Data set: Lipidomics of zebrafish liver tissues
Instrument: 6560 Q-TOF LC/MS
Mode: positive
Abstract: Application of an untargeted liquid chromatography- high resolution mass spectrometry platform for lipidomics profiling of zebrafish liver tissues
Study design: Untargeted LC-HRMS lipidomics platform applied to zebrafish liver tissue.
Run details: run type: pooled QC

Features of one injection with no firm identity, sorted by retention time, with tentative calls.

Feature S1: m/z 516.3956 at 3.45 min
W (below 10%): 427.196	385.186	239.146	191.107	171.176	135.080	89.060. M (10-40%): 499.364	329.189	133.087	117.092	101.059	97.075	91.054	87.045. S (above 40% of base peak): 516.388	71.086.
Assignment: Losses from the precursor: NH3 to 499.364. Fragments with one fitting formula: 117.092 C6H13O2+, 97.075 C5H9N2+, 91.054 C7H7+, 89.060 C4H9O2+, 71.086 C5H11+. Commonly read as 91.054 (benzyl or tropylium), 89.060 (polyethylene glycol unit), though other structures fit.

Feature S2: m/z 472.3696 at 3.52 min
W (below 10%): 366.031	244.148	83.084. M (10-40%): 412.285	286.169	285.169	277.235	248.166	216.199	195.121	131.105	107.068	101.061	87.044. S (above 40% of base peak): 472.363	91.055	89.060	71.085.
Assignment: Tentative composition C26H50NO6+. This scan alone may not settle the call. (p = 0.64).
Peak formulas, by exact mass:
  m/z 472.363 precursor
  m/z 285.169 C15H25O5+
  m/z 195.121 C8H19O5+
  m/z 91.055 C7H7+
  m/z 87.044 C4H7O2+
  m/z 71.085 C5H11+

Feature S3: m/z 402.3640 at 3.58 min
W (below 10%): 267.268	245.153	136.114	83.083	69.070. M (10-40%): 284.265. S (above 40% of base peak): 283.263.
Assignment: [M]+ of C23H48NO4; a weak lead is 2-hexadecanoyloxyethyl-bis(2-hydroxyethyl)-methylazanium, CCCCCCCCCCCCCCCC(=O)OCC[N+](C)(CCO)CCO or something close to it. (p = 0.68).
Structure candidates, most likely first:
  2-hexadecanoyloxyethyl-bis(2-hydroxyethyl)-methylazanium, CCCCCCCCCCCCCCCC(=O)OCC[N+](C)(CCO)CCO as [M]+ (0.68)
  2-[2-[2-(methylamino)ethoxy]ethoxy]ethyl hexadecanoate, CCCCCCCCCCCCCCCC(=O)OCCOCCOCCNC as [M+H]+ (0.03)
  not listed (0.29)
Peak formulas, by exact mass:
  m/z 283.263 C18H35O2+
  m/z 267.268 C18H35O+
  m/z 69.070 C5H9+

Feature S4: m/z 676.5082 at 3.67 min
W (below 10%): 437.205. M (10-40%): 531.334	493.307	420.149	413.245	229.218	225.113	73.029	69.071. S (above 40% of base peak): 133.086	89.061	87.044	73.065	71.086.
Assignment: Fragments with one fitting formula: 89.061 C4H9O2+, 87.044 C4H7O2+, 73.065 C4H9O+, 71.086 C5H11+, 69.071 C5H9+. Commonly read as 89.061 (polyethylene glycol unit), though other structures fit.

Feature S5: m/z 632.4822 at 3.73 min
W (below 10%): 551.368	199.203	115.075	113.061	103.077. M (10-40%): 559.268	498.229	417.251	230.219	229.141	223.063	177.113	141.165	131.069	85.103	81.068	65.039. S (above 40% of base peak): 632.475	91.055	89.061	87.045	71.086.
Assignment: Fragments with one fitting formula: 87.045 C4H7O2+, 71.086 C5H11+, 65.039 C5H5+.

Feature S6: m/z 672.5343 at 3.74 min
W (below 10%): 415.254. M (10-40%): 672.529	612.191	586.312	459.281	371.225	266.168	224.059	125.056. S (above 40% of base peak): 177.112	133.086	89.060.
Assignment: C34H74NO11+; most likely C34H70O11 as [M+NH4]+. No structure assigned. Class: Organooxygen compounds. (p = 0.88).
Structure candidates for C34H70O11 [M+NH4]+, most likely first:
  CCCCCCCCCCCCCCOCCOCCOCCOCCOCCOCCOCCOCCOCCOCCO (0.28)
  CCCCCCCCCCCCC(C)OCCOCCOCCOCCOCCOCCOCCOCCOCCOCCO (in silico) (0.05)
  not listed (0.67)
Peak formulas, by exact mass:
  m/z 672.529 precursor
  m/z 459.281 C20H43O11+
  m/z 415.254 C18H39O10+
  m/z 371.225 C16H35O9+
  m/z 177.112 C8H17O4+
  m/z 133.086 C6H13O3+
  m/z 89.060 C4H9O2+

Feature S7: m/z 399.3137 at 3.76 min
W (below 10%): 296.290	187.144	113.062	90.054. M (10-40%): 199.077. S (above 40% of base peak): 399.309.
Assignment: Tentative composition C21H44NaO5+. This ion alone may not settle the call.

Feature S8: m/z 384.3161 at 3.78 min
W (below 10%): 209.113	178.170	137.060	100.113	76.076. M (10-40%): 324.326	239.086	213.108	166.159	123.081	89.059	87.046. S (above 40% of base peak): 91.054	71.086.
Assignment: Tentative composition C22H42NO4+. This scan alone may not settle the call. (p = 0.67).
Structure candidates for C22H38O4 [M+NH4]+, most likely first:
  C=C(C)C(=O)OCCCCCCCCCCCCCCOC(=O)C(=C)C (0.10)
  CCC(C)(C)C(=O)OCC(=O)OC(C)(C1CCCCC1)C1CCCCC1 (0.03)
  not listed (0.87)
Peak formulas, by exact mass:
  m/z 166.159 C11H20N+
  m/z 137.060 C8H9O2+
  m/z 100.113 C6H14N+
  m/z 91.054 C7H7+
  m/z 76.076 C3H10NO+
  m/z 71.086 C5H11+

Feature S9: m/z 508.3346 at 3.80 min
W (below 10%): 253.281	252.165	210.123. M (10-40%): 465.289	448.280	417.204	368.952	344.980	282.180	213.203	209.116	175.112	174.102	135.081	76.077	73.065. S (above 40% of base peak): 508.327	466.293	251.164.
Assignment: Fragments with one fitting formula: 135.081 C9H11O+, 73.065 C4H9O+.

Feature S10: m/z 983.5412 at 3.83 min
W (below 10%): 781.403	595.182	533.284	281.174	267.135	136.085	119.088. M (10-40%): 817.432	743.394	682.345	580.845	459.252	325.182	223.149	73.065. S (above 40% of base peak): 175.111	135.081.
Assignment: Fragments with one fitting formula: 135.081 C9H11O+, 73.065 C4H9O+.

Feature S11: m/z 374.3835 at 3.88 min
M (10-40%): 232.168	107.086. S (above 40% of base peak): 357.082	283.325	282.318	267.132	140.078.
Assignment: Tentative composition C26H48N+. This scan alone may not settle the call.

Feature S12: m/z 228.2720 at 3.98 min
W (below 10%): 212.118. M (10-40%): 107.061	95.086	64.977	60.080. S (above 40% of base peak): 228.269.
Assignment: Not annotated.

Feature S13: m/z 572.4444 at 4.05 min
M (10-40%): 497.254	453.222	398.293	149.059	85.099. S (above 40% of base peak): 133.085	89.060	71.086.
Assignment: Fragments with one fitting formula: 89.060 C4H9O2+, 71.086 C5H11+. Commonly read as 89.060 (polyethylene glycol unit), though other structures fit.

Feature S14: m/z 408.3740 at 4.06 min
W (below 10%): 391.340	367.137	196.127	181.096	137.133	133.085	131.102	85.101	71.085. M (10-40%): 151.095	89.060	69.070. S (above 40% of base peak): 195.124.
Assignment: The ion is C22H50NO5+. This scan alone may not settle the call.

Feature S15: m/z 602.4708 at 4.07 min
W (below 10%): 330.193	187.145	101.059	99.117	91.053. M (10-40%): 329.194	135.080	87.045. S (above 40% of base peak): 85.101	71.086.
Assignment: Fragments with one fitting formula: 99.117 C7H15+, 87.045 C4H7O2+, 85.101 C6H13+, 71.086 C5H11+.

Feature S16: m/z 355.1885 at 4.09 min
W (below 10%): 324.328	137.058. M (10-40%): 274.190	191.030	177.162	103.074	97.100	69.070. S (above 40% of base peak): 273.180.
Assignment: Fragments with one fitting formula: 97.100 C7H13+, 69.070 C5H9+.

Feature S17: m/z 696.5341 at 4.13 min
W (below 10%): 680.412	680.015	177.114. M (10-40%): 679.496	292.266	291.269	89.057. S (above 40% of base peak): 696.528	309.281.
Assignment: The ion is C36H74NO11+.

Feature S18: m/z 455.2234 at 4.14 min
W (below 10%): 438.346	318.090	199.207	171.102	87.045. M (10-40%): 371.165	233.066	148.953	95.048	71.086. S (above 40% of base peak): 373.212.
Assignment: Fragments with one fitting formula: 87.045 C4H7O2+, 71.086 C5H11+.

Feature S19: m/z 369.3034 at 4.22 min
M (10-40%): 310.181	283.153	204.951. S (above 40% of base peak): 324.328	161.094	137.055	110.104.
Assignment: Tentative composition C22H41O4+.

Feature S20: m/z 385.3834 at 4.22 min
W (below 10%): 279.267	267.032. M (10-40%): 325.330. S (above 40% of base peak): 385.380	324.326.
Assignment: C23H49N2O2+; most likely C23H48N2O2 as [M+H]+. No structure assigned. (p = 0.72).
Structure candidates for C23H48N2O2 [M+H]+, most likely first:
  N,N-dimethyl-3-(octadecanoylamino)propan-1-amine oxide, CCCCCCCCCCCCCCCCCC(=O)NCCC[N+](C)(C)[O-] (0.49)
  not listed (0.51)
Peak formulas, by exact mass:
  m/z 385.380 precursor
  m/z 324.326 C21H42NO+ (C2H7NO lost)

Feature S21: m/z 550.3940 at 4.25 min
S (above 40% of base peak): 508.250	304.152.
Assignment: Tentatively the lipid LPC 20:1 (C28H56NO7P, [M+H]+). This scan alone may not settle the call. (p = 0.54).
Peak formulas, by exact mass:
  m/z 304.152 C10H27NO7P+

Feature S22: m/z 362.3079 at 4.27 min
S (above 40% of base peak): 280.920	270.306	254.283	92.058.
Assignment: Tentative composition C23H40NO2+.
